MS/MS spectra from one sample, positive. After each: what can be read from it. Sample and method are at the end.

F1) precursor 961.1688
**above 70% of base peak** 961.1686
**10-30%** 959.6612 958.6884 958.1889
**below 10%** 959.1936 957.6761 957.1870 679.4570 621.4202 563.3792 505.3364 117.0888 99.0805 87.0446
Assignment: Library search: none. Formula: undetermined. By mass alone: 99.0805 C6H11O+, 87.0446 C4H7O2+. Eluted at 9.7 min.

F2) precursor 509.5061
**above 70% of base peak** 509.5056 [C32H65N2O2+ (precursor)] 282.2786 [C18H36NO+] 254.2477 [C16H32NO+] 142.9393
**30-70%** 283.2810 281.2957 [C18H37N2+]
**10-30%** 310.3061 299.3069 [C18H39N2O+] 271.2740 [C16H35N2O+] 255.2547 253.2655
**below 10%** 300.3076 226.2176 160.9532
Assignment: Tentatively N-[2-(tetradecanoylamino)ethyl]hexadecanamide, CCCCCCCCCCCCCCCC(=O)NCCNC(=O)CCCCCCCCCCCCC or a related isomer (C32H64N2O2, [M+H]+). Eluted at 9.7 min.
Candidates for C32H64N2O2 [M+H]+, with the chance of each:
- N-[2-(tetradecanoylamino)ethyl]hexadecanamide, CCCCCCCCCCCCCCCC(=O)NCCNC(=O)CCCCCCCCCCCCC, p=61%
- none of these, p=39%

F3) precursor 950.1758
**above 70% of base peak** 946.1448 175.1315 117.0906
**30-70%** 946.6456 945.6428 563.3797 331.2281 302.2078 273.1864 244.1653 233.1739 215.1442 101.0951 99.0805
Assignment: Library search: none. Formula: undetermined. By mass alone: 99.0805 C6H11O+. Eluted at 9.8 min.

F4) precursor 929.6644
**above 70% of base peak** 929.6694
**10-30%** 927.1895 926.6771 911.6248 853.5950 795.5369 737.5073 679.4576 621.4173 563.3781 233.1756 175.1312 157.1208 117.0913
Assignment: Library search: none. Formula: undetermined. By mass alone: 117.0913 C6H13O2+. Eluted at 9.5 min.

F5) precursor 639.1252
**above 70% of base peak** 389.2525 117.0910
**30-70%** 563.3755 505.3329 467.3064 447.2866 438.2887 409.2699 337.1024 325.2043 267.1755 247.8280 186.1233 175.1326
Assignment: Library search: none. Formula: undetermined. By mass alone: 117.0910 C6H13O2+. Eluted at 9.8 min.

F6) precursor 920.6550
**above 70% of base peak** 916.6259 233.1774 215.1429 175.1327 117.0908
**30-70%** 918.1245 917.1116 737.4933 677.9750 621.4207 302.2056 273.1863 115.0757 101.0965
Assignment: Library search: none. Formula: undetermined. By mass alone: 115.0757 C6H11O2+, 101.0965 C6H13O+. Eluted at 9.5 min.

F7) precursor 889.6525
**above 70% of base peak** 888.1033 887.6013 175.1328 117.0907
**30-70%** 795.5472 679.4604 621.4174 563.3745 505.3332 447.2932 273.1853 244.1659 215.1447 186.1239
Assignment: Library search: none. Formula: undetermined. Eluted at 9.4 min.

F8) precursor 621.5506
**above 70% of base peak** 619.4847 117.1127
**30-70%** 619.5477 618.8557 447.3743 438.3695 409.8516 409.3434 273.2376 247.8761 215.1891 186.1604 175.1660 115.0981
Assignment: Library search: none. Formula: undetermined. By mass alone: 117.1127 C4H13N4+. Eluted at 9.5 min.

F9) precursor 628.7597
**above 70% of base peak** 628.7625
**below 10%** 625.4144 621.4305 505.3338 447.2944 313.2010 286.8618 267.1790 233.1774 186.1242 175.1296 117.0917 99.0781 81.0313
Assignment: Likely inorganic or metal-containing ion. A better scan would help confirm this. Eluted at 9.5 min.

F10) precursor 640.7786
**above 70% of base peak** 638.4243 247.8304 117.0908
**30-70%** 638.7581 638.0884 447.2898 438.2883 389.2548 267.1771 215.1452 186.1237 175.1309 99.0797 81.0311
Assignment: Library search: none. Formula: undetermined. Eluted at 9.8 min.

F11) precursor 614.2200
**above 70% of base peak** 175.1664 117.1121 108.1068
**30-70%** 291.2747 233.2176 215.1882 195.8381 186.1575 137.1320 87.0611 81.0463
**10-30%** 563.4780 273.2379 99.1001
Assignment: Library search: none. Formula: undetermined. By mass alone: 137.1320 C10H17+. Eluted at 9.5 min.

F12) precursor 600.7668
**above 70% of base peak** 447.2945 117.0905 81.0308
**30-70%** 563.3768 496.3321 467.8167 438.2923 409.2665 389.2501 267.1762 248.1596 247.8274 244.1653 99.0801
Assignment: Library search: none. Formula: undetermined. Eluted at 9.4 min.

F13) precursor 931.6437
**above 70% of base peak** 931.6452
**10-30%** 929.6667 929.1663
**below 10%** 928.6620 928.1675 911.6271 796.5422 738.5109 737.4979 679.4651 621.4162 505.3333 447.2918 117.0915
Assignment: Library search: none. Formula: undetermined. By mass alone: 117.0915 C6H13O2+. Eluted at 9.5 min.

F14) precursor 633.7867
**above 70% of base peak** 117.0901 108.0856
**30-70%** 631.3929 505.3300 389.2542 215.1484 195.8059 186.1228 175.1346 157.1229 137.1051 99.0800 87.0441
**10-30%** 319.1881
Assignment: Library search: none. Formula: undetermined. By mass alone: 157.1229 C9H17O2+, 87.0441 C4H7O2+. Eluted at 9.8 min.

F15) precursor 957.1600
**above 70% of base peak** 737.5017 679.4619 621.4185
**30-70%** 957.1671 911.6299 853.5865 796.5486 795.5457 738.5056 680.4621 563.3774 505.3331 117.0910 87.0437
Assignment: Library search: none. Formula: undetermined. By mass alone: 117.0910 C6H13O2+, 87.0437 C4H7O2+. Eluted at 9.8 min.

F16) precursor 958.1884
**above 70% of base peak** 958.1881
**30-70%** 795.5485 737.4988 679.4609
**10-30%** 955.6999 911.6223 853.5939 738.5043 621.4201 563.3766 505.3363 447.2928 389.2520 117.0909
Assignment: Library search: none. Formula: undetermined. Eluted at 9.7 min.

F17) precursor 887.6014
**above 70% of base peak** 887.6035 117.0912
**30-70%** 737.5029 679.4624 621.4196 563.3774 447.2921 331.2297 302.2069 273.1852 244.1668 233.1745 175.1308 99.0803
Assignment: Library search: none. Formula: undetermined. By mass alone: 117.0912 C6H13O2+. Eluted at 9.4 min.

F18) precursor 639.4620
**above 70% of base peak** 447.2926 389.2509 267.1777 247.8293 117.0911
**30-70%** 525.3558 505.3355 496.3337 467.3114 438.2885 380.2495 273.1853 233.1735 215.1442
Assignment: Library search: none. Formula: undetermined. By mass alone: 117.0911 C6H13O2+. Eluted at 9.8 min.

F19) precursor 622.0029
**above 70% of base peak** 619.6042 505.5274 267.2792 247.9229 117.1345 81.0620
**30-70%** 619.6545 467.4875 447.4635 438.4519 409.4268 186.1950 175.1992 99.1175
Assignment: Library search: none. Formula: undetermined. By mass alone: 99.1175 C7H15+. Eluted at 9.6 min.

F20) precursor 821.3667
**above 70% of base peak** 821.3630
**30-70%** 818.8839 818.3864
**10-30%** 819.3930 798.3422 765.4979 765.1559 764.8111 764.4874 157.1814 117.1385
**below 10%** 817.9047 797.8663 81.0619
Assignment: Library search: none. Formula: undetermined. By mass alone: 117.1385 C6H17N2+. Eluted at 9.6 min.

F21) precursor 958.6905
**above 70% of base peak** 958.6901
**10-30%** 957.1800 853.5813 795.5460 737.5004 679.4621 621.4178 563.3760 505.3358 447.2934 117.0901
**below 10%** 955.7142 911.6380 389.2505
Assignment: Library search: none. Formula: undetermined. Eluted at 9.7 min.

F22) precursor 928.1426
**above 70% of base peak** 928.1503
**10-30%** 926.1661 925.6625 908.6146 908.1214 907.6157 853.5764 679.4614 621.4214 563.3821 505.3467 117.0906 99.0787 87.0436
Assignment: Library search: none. Formula: undetermined. By mass alone: 87.0436 C4H7O2+. Eluted at 9.7 min.

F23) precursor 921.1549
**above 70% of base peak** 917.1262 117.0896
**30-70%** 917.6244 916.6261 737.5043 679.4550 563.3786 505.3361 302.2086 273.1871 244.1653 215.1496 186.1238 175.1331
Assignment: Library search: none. Formula: undetermined. Eluted at 9.5 min.

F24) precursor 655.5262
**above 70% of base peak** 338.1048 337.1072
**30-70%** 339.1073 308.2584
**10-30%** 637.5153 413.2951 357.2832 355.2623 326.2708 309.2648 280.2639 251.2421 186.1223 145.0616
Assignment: Likely formula C37H70N2O7 ([M+H]+, ion C37H71N2O7+). Eluted at 9.4 min.

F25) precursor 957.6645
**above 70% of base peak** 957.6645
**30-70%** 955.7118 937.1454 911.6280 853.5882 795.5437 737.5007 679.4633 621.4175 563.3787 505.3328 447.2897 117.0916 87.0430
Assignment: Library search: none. Formula: undetermined. By mass alone: 117.0916 C6H13O2+, 87.0430 C4H7O2+. Eluted at 9.9 min.

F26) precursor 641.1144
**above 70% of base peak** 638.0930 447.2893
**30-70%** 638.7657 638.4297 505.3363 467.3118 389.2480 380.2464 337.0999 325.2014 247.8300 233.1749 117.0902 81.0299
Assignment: Tentative composition C30H25O16+. A better scan would help confirm this. Much of the strong signal is not assigned to this ion. Eluted at 9.7 min.

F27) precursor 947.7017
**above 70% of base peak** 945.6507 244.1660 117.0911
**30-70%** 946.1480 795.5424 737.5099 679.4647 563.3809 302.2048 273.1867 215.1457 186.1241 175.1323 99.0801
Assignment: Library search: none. Formula: undetermined. By mass alone: 117.0911 C6H13O2+. Eluted at 9.8 min.

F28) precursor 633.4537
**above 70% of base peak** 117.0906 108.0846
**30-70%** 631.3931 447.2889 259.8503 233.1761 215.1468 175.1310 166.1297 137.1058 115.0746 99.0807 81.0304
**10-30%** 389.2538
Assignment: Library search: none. Formula: undetermined. By mass alone: 99.0807 C6H11O+. Eluted at 9.8 min.

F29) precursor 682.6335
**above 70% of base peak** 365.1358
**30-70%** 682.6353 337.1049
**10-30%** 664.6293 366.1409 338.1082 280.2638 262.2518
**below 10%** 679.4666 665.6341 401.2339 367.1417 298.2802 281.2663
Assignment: Ion formula C42H84NO5+; adduct and structure open. Eluted at 9.7 min.

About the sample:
Organism: Homo sapiens
Acquired on: maXis
Material: feces
Dataset: Danone fermentation study
